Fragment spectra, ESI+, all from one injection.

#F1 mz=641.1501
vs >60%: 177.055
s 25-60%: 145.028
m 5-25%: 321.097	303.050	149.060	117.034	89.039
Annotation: Tentatively Quercetin-3-O-(6"-feruloyl)-.beta.-galactopyranoside, COc1cc(C=CC(=O)OCC2OC(Oc3c(-c4ccc(O)c(O)c4)oc4cc(O)cc(O)c4c3=O)C(O)C(O)C2O)ccc1O or a related isomer (C31H28O15, [M+H]+). Class: Flavonoids. Confidence 0.52. Energy setting: 27.5.
Peak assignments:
- 321.097 C16H17O7+
- 303.050 C15H11O7+
- 177.055 C10H9O3+
- 149.060 C9H9O2+
- 145.028 C9H5O2+
- 117.034 C8H5O+
- 89.039 C7H5+
Chance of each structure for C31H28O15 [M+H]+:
- Quercetin-3-O-(6"-feruloyl)-.beta.-galactopyranoside, COc1cc(C=CC(=O)OCC2OC(Oc3c(-c4ccc(O)c(O)c4)oc4cc(O)cc(O)c4c3=O)C(O)C(O)C2O)ccc1O 0.15
- something else 0.85

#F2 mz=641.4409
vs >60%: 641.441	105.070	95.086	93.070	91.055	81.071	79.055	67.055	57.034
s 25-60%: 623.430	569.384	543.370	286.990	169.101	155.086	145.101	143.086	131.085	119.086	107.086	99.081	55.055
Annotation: Mass differences fit H2O to 623.430. Low-mass fragments fit 169.101 C13H13+, 155.086 C12H11+, 145.101 C11H13+, 143.086 C11H11+, 131.085 C10H11+, 119.086 C9H11+, 107.086 C8H11+, 105.070 C8H9+, 95.086 C7H11+, 93.070 C7H9+. Energy setting: 27.5.

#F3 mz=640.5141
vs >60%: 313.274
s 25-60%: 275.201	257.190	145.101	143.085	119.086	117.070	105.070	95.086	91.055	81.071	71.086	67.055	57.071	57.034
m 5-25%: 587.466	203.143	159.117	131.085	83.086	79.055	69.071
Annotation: Best ion formula, uncertain: C37H70NO7+. Confidence 0.86. Energy setting: 27.5.
Peak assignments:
- 587.466 C37H63O5+ (2 H2O + NH3 lost)
- 313.274 C19H37O3+
- 275.201 C18H27O2+
- 257.190 C18H25O+
- 203.143 C14H19O+
- 159.117 C12H15+
- 145.101 C11H13+
- 143.085 C11H11+
- 131.085 C10H11+
- 119.086 C9H11+
- 117.070 C9H9+
- 105.070 C8H9+
- 95.086 C7H11+
- 91.055 C7H7+
- 83.086 C6H11+
- 81.071 C6H9+
- 79.055 C6H7+
- 71.086 C5H11+
- 69.071 C5H9+
- 67.055 C5H7+
- 57.071 C4H9+
- 57.034 C3H5O+
Chance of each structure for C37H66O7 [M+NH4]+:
- Bullatacin, CCCCCCCCCCC(O)C1CCC(C2CCC(C(O)CCCCCCCCCCC(O)CC3=CC(C)OC3=O)O2)O1 0.25
- Bullatacinone, CCCCCCCCCCC(O)C1CCC(C2CCC(C(O)CCCCCCCCCCC3CC(CC(C)=O)C(=O)O3)O2)O1 0.20
- CCCCCCCCCCCCC(O)C1CCC(C(O)CC(O)CCCCCCCCCC(=O)CCC2=CC(C)OC2=O)O1 0.05
- something else 0.50

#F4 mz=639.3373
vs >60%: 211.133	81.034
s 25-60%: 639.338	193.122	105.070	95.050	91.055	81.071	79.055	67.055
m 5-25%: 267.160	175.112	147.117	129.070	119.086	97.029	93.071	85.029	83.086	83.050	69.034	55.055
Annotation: Best ion formula, uncertain: C33H51O12+. Confidence 0.81. Energy setting: 27.5.
Peak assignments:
- 639.338 precursor
- 267.160 C15H23O4+
- 211.133 C12H19O3+
- 193.122 C12H17O2+
- 175.112 C12H15O+
- 147.117 C11H15+
- 129.070 C10H9+
- 119.086 C9H11+
- 105.070 C8H9+
- 97.029 C5H5O2+
- 95.050 C6H7O+
- 93.071 C7H9+
- 91.055 C7H7+
- 85.029 C4H5O2+
- 83.086 C6H11+
- 83.050 C5H7O+
- 81.071 C6H9+
- 81.034 C5H5O+
- 79.055 C6H7+
- 69.034 C4H5O+
- 67.055 C5H7+
- 55.055 C4H7+

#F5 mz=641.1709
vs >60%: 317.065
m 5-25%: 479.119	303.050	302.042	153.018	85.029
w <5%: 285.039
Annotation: Likely formula C28H32O17 ([M+H]+, ion C28H33O17+). Class: Flavonoids. Confidence 0.98. Energy setting: 27.5.
Peak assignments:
- 479.119 C22H23O12+ (C6H10O5 lost)
- 317.065 C16H13O7+
- 303.050 C15H11O7+
- 302.042 C15H10O7+•
- 285.039 C15H9O6+
- 153.018 C7H5O4+
- 85.029 C4H5O2+
Chance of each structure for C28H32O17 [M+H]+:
- Isorhamnetin 3-gentiobioside, COc1cc(-c2oc3cc(O)cc(O)c3c(=O)c2OC2OC(COC3OC(CO)C(O)C(O)C3O)C(O)C(O)C2O)ccc1O 0.30
- Isorhamnetin 3-sophoroside, COc1cc(-c2oc3cc(O)cc(O)c3c(=O)c2OC2OC(CO)C(O)C(O)C2OC2OC(CO)C(O)C(O)C2O)ccc1O 0.09
- RH-Mpap, COc1cc(O)c2c(=O)c(OC3OC(CO)C(O)C(O)C3OC3OC(CO)C(O)C(O)C3O)c(-c3ccc(O)c(O)c3)oc2c1 0.03
- something else 0.58

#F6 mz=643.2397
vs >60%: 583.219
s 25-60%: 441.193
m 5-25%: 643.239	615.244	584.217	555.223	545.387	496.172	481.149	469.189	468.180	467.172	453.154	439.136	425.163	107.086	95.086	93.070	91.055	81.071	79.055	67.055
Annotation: Best ion formula, uncertain: C34H35N4O9+. Confidence 0.81. Energy setting: 27.5.
Peak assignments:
- 643.239 precursor
- 615.244 C33H35N4O8+ (CO lost)
- 583.219 C32H31N4O7+ (C2H4O2 lost)
- 555.223 C31H31N4O6+ (C3H4O3 lost)
- 496.172 C25H26N3O8+ (C9H9NO lost)
- 481.149 C26H25O9+ (C8H10N4 lost)
- 468.180 C29H26NO5+ (C5H9N3O4 lost)
- 467.172 C27H23N4O4+ (C7H12O5 lost)
- 453.154 C25H25O8+ (C9H10N4O lost)
- 441.193 C26H25N4O3+
- 107.086 C8H11+
- 95.086 C7H11+
- 93.070 C7H9+
- 91.055 C7H7+
- 81.071 C6H9+
- 79.055 C6H7+
- 67.055 C5H7+

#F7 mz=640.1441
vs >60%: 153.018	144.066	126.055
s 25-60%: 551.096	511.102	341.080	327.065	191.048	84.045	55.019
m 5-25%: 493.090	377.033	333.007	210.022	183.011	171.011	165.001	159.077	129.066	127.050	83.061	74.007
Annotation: Mass differences fit C5H7NO3 to 511.102. Low-mass fragments fit 159.077 C6H11N2O3+, 144.066 C6H10NO3+, 129.066 C5H9N2O2+, 127.050 C5H7N2O2+, 126.055 C6H8NO2+. Ranked ion formulas (unconfirmed): C26H30N3O14S+, score 0.34. Energy setting: 27.5.

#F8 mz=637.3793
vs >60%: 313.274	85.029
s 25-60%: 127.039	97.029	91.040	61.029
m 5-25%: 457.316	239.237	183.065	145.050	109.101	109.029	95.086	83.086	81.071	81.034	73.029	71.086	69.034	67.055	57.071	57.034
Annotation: Best ion formula, uncertain: C31H57O13+. Energy setting: 27.5.
Peak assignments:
- 457.316 C25H45O7+ (C6H12O6 lost)
- 313.274 C19H37O3+
- 239.237 C16H31O+
- 183.065 C9H11O4+
- 145.050 C6H9O4+
- 127.039 C6H7O3+
- 109.101 C8H13+
- 109.029 C6H5O2+
- 97.029 C5H5O2+
- 95.086 C7H11+
- 91.040 C3H7O3+
- 85.029 C4H5O2+
- 83.086 C6H11+
- 81.071 C6H9+
- 81.034 C5H5O+
- 73.029 C3H5O2+
- 71.086 C5H11+
- 69.034 C4H5O+
- 67.055 C5H7+
- 61.029 C2H5O2+
- 57.071 C4H9+
- 57.034 C3H5O+

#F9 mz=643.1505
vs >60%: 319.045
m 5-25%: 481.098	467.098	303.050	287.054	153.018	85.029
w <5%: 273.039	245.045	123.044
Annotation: Likely Myricetin 3,3'-digalactoside, O=c1c(OC2OC(CO)C(O)C(O)C2O)c(-c2cc(O)c(O)c(OC3OC(CO)C(O)C(O)C3O)c2)oc2cc(O)cc(O)c12 or a close isomer (C27H30O18, [M+H]+). Class: Flavonoids. Confidence 0.89. Energy setting: 27.5.
Peak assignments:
- 481.098 C21H21O13+ (C6H10O5 lost)
- 467.098 C24H19O10+ (C3H12O8 lost)
- 319.045 C15H11O8+
- 303.050 C15H11O7+
- 287.054 C15H11O6+
- 273.039 C14H9O6+
- 245.045 C13H9O5+
- 153.018 C7H5O4+
- 123.044 C7H7O2+
- 85.029 C4H5O2+

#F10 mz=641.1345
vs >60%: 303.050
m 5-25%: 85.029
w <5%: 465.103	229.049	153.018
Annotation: Tentatively Nelumboside, O=C(O)C1OC(Oc2c(-c3ccc(O)c(O)c3)oc3cc(O)cc(O)c3c2=O)C(O)C(O)C1OC1OC(CO)C(O)C(O)C1O or a related isomer (C27H28O18, [M+H]+). Confidence 0.52. Energy setting: 27.5.
Peak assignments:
- 465.103 C21H21O12+ (C6H8O6 lost)
- 303.050 C15H11O7+
- 229.049 C13H9O4+
- 153.018 C7H5O4+
- 85.029 C4H5O2+

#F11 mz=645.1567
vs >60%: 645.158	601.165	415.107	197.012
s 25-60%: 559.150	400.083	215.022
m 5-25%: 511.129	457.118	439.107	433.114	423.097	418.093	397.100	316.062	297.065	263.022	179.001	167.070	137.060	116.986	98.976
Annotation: Low-mass fragments fit 167.070 C9H11O3+, 137.060 C8H9O2+. Energy setting: 27.5.

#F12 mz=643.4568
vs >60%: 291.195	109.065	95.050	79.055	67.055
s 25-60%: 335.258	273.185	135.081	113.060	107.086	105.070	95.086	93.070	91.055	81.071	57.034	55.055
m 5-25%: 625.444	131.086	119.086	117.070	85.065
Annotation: Best ion formula, uncertain: C39H63O7+. Confidence 0.89. Energy setting: 27.5.
Peak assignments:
- 335.258 C21H35O3+
- 291.195 C18H27O3+
- 273.185 C18H25O2+
- 135.081 C9H11O+
- 131.086 C10H11+
- 119.086 C9H11+
- 117.070 C9H9+
- 113.060 C6H9O2+
- 109.065 C7H9O+
- 107.086 C8H11+
- 105.070 C8H9+
- 95.086 C7H11+
- 95.050 C6H7O+
- 93.070 C7H9+
- 91.055 C7H7+
- 85.065 C5H9O+
- 81.071 C6H9+
- 79.055 C6H7+
- 67.055 C5H7+
- 57.034 C3H5O+
- 55.055 C4H7+

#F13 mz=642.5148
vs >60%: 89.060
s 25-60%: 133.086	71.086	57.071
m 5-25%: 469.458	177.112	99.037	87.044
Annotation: Tentatively CCCCCCCCCCCCCCCOCCOCCOCCOCCOCCOCCOCCOCCOCCO or a related isomer (C33H68O10, [M+NH4]+). Class: Glycerolipids. Confidence 0.52. Energy setting: 27.5.
Peak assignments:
- 177.112 C8H17O4+
- 133.086 C6H13O3+
- 89.060 C4H9O2+
- 87.044 C4H7O2+
- 71.086 C5H11+
- 57.071 C4H9+

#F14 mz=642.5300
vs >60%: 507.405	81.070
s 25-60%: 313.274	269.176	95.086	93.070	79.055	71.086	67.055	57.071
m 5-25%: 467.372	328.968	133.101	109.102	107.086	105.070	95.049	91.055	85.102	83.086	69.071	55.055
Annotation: Low-mass fragments fit 133.101 C10H13+, 109.102 C8H13+, 107.086 C8H11+, 105.070 C8H9+, 95.086 C7H11+, 95.049 C6H7O+, 93.070 C7H9+. Energy setting: 27.5.

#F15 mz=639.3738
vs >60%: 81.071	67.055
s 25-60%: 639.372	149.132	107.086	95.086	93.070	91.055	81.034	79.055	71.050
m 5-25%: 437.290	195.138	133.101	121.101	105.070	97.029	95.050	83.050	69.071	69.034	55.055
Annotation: Low-mass fragments fit 149.132 C11H17+, 133.101 C10H13+, 121.101 C9H13+, 107.086 C8H11+, 105.070 C8H9+, 97.029 C5H5O2+, 95.086 C7H11+, 95.050 C6H7O+, 93.070 C7H9+. Energy setting: 27.5.

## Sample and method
Organism listed for the study: Indigofera bungeana
Instrument: Q Exactive
Study: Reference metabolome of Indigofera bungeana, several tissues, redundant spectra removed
